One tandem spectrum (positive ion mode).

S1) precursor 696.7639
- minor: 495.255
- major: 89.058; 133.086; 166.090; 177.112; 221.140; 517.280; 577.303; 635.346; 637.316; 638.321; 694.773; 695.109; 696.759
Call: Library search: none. No formula scored well. It comes off at 366 s.

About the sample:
Sample origin: Homo sapiens
Mass spectrometer: maXis impact HD
This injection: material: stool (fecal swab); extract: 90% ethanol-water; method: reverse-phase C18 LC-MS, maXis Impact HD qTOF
Data set: American Gut Phase 1 - Metabolomics
Keywords: human, stool, fecal, metabolome
